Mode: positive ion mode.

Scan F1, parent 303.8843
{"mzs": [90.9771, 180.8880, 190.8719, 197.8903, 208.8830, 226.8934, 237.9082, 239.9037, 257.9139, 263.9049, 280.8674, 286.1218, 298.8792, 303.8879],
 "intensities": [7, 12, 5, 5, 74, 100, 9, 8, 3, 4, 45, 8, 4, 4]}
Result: Likely inorganic or metal-containing ion. Retention 3.9 min.

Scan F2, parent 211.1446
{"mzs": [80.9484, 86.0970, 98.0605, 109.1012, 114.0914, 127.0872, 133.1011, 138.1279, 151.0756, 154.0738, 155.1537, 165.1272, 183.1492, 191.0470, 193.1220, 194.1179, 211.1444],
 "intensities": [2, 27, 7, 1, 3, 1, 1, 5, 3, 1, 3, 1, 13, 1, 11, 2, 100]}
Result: [M+H]+ of C11H18N2O2; a weak lead is Cyclo(proline-leucine), CC(C)CC1NC(=O)C2CCCN2C1=O or something close to it. Retention 3.9 min.
Candidates for C11H18N2O2 [M+H]+, with the chance of each: Cyclo(proline-leucine), CC(C)CC1NC(=O)C2CCCN2C1=O 0.22; CCCCC1NC(=O)C2CCCN2C1=O 0.06; none of these 0.72
Peak assignments: 86.0970 C5H12N+ (loss of C6H7NO2); 98.0605 C5H8NO+ (loss of C6H11NO); 114.0914 C6H12NO+ (loss of C5H7NO); 127.0872 C6H11N2O+ (loss of C5H8O); 138.1279 C9H16N+ (loss of C2H3NO2); 151.0756 C9H11O2+ (loss of C2H8N2); 155.1537 C9H19N2+ (loss of C2O2); 183.1492 C10H19N2O+ (loss of CO); 194.1179 C11H16NO2+ (loss of NH3); 211.1444 C11H19N2O2+ precursor

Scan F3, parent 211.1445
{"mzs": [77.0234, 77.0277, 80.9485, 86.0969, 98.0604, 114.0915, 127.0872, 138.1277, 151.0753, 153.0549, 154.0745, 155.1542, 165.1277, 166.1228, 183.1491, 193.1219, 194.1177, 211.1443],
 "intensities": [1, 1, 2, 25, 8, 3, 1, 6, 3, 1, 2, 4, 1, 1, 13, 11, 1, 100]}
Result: [M+H]+ of C11H18N2O2; a weak lead is Cyclo(proline-leucine), CC(C)CC1NC(=O)C2CCCN2C1=O or something close to it. Retention 4.0 min.
Candidates for C11H18N2O2 [M+H]+, with the chance of each: Cyclo(proline-leucine), CC(C)CC1NC(=O)C2CCCN2C1=O 0.22; CCCCC1NC(=O)C2CCCN2C1=O 0.06; none of these 0.72
Peak assignments: 86.0969 C5H12N+ (loss of C6H7NO2); 98.0604 C5H8NO+ (loss of C6H11NO); 114.0915 C6H12NO+ (loss of C5H7NO); 127.0872 C6H11N2O+ (loss of C5H8O); 138.1277 C9H16N+ (loss of C2H3NO2); 151.0753 C9H11O2+ (loss of C2H8N2); 155.1542 C9H19N2+ (loss of C2O2); 183.1491 C10H19N2O+ (loss of CO); 194.1177 C11H16NO2+ (loss of NH3); 211.1443 C11H19N2O2+ precursor

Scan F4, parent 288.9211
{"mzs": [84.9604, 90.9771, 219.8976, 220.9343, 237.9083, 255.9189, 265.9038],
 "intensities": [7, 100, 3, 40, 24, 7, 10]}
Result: Likely inorganic or metal-containing ion. Retention 3.9 min.

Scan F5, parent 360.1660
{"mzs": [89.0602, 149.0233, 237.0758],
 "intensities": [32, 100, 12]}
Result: [M+NH4]+ of C16H22O8; a weak lead is bis[2-(2-hydroxyethoxy)ethyl] benzene-1,2-dicarboxylate, O=C(OCCOCCO)c1ccccc1C(=O)OCCOCCO or something close to it. Retention 3.9 min.
Candidates for C16H22O8 [M+NH4]+, with the chance of each: bis[2-(2-hydroxyethoxy)ethyl] benzene-1,2-dicarboxylate, O=C(OCCOCCO)c1ccccc1C(=O)OCCOCCO 0.30; none of these 0.70
Peak assignments: 89.0602 C4H9O2+; 149.0233 C8H5O3+

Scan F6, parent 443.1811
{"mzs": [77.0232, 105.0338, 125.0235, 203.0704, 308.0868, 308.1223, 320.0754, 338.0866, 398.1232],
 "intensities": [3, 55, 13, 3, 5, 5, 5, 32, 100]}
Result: Neutral losses: C2H7N to 398.1232. By mass alone: 125.0235 C6H5O3+. No formula scored well. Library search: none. Retention 4.0 min.

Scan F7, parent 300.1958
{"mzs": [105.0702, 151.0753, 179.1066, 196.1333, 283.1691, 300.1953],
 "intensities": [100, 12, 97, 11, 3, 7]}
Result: [M+H]+ of C19H25NO2; best candidate, uncertain: 1-(3,4-dimethoxyphenyl)-N-(1-phenylethyl)propan-2-amine, COc1ccc(CC(C)NC(C)c2ccccc2)cc1OC. Retention 3.9 min.
Candidates for C19H25NO2 [M+H]+, with the chance of each: 1-(3,4-dimethoxyphenyl)-N-(1-phenylethyl)propan-2-amine, COc1ccc(CC(C)NC(C)c2ccccc2)cc1OC 0.58; none of these 0.42
Peak assignments: 105.0702 C8H9+ (loss of C11H17NO2); 151.0753 C9H11O2+ (loss of C10H15N); 179.1066 C11H15O2+ (loss of C8H11N); 196.1333 C11H18NO2+ (loss of C8H8); 300.1953 C19H26NO2+ precursor

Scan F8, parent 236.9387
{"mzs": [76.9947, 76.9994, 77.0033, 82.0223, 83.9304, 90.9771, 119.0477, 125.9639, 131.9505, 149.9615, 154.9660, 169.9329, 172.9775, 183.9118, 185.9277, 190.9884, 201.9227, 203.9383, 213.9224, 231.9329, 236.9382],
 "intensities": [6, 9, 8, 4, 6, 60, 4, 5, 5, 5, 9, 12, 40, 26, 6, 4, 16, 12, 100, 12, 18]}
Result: Likely inorganic or metal-containing ion. Retention 3.9 min.

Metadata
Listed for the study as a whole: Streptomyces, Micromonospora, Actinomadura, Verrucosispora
Acquired on: Q Exactive
Study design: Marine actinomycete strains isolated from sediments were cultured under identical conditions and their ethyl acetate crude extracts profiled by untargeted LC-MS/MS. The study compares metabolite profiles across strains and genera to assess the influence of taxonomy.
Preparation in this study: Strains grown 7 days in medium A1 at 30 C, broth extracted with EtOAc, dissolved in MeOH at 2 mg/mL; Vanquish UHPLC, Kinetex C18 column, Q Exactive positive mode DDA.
Strain: PTE-050
Material: bacterial culture crude extract
Method: Q Exactive, C18, positive mode
Medium: medium A1
Extract: ethyl acetate
Time: 7 days
Data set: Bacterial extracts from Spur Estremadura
